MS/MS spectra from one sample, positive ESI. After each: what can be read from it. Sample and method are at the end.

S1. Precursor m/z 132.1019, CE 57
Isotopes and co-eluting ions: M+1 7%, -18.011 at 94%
64.3834;0.666
74.0599;0.899 [C3H8NO+ loss of C3H6O]
88.0755;1.000 [C4H10NO+ loss of C2H4O]
119.2094;0.616
Assignment: Composition C6H14NO2+; not identified further. This ion alone may not settle the call. (p = 0.98). Retention time: 475 s.

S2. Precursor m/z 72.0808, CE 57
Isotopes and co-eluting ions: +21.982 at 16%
55.0545;0.562 [C4H7+ loss of NH3]
57.0575;0.222
59.4936;0.080
61.0972;0.077
69.4067;0.091
72.0809;1.000 [C4H10N+ precursor]
Assignment: Composition C4H10N+; not identified further. May be an in-source fragment. (p = 1.00). Retention time: 479 s.

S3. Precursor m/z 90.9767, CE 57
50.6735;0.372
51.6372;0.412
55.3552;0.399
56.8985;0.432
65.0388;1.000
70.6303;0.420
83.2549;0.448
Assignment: Reads as siloxane background ion. A better scan would help confirm this. (p = 0.93). Retention time: 476 s.

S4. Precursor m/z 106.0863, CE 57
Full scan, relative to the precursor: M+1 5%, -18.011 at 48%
60.7316;0.038
70.0652;0.829 [C4H8N+ loss of 2 H2O]
78.2329;0.034
88.0757;1.000 [C4H10NO+ loss of H2O]
106.0863;0.757 [C4H12NO2+ precursor]
Assignment: [M+H]+ of C4H11NO2; probably Diethanolamine, OCCNCCO or a near isomer. Likely class: Organonitrogen compounds. (p = 0.84). Retention time: 481 s.
Possible structures for C4H11NO2 [M+H]+ (probability): Diethanolamine, OCCNCCO, p=0.48 | none of these, p=0.52

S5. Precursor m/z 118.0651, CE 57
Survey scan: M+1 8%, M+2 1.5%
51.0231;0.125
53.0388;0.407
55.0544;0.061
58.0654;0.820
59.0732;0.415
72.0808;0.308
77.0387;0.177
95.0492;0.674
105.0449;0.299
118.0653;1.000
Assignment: Composition C8H8N+; not identified further. Retention time: 479 s.

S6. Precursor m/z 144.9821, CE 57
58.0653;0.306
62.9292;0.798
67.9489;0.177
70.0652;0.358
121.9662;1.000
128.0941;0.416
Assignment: Reads as inorganic or metal-containing ion. A better scan would help confirm this. (p = 0.78). Retention time: 478 s.

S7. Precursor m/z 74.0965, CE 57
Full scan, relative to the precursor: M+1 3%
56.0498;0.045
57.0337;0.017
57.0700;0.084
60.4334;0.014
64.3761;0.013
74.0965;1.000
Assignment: Composition C4H12N+; not identified further. Retention time: 476 s.

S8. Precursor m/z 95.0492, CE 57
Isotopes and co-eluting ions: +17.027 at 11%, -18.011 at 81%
51.1645;0.132
53.0386;0.184 [C4H5+ loss of C2H2O]
95.0492;1.000 [C6H7O+ precursor]
Assignment: [M+H]+ of C6H6O; best candidate, uncertain: Phenol, Oc1ccccc1. A better scan would help confirm this. (p = 0.68). Retention time: 475 s.
Possible structures for C6H6O [M+H]+ (probability): Phenol, Oc1ccccc1, p=0.68 | none of these, p=0.32

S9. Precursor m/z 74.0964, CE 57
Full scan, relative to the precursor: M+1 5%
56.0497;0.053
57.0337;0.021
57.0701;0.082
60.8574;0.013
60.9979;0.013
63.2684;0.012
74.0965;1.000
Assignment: Composition C4H12N+; not identified further. May be an in-source fragment. Retention time: 481 s.

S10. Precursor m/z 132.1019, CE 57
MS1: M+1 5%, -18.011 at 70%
50.0784;0.084
58.6395;0.089
63.7921;0.084
68.7488;0.091
86.0966;1.000 [C5H12N+ loss of CH2O2]
97.7273;0.082
Assignment: C6H14NO2+; most likely C6H13NO2 as [M+H]+. No structure assigned. Likely class: Carboxylic acids and derivatives. A better scan would help confirm this. (p = 0.72). Retention time: 479 s.
Possible structures for C6H13NO2 [M+H]+ (probability): Leucine, CC(C)CC(N)C(=O)O, p=0.29 | Isoleucine, CCC(C)C(N)C(=O)O, p=0.05 | none of these, p=0.66

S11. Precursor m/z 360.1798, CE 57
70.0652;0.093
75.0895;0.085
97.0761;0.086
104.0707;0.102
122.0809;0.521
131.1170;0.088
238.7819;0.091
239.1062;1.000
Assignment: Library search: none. Ranked ion formulas (unconfirmed): C20H26NO5+, score 0.27. By mass alone: 122.0809 C4H12NO3+, 104.0707 C4H10NO2+, 97.0761 C5H9N2+, 70.0652 C4H8N+. Retention time: 480 s.

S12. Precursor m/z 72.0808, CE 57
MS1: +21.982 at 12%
55.0545;0.528 [C4H7+ loss of NH3]
57.0575;0.236
57.8331;0.079
72.0809;1.000 [C4H10N+ precursor]
Assignment: Composition C4H10N+; not identified further. May be an in-source fragment. (p = 1.00). Retention time: 474 s.

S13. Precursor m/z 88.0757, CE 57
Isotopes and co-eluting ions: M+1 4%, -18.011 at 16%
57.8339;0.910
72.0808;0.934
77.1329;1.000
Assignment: Composition C4H10NO+; not identified further. A better scan would help confirm this. Much of the strong signal is not assigned to this ion. Retention time: 480 s.

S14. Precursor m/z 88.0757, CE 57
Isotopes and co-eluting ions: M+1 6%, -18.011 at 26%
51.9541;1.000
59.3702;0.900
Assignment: Composition C4H10NO+; not identified further. A better scan would help confirm this. Much of the strong signal is not assigned to this ion. Retention time: 476 s.

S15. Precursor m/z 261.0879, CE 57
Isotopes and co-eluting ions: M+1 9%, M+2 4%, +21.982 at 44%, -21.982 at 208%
59.0809;0.016
84.0803;0.031 [C5H10N+]
91.8693;0.017
100.0756;0.024 [C5H10NO+]
157.1337;0.044 [C8H17N2O+]
189.9847;0.021
261.0879;1.000 [C8H18N2NaO4S+ precursor]
Assignment: C8H18N2NaO4S+; most likely C8H18N2O4S as [M+Na]+. No structure assigned. (p = 0.82). Retention time: 479 s.
Possible structures for C8H18N2O4S [M+Na]+ (probability): 4-(2-Hydroxyethyl)-1-piperazineethanesulfonic acid, O=S(=O)(O)CCN1CCN(CCO)CC1, p=0.31 | CC(=O)NCCCN(C)CCS(=O)(=O)O (in silico), p=0.04 | none of these, p=0.65

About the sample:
Instrument: Thermo Q Exactive HF hybrid Orbitrap
This injection: run type: blank
Title: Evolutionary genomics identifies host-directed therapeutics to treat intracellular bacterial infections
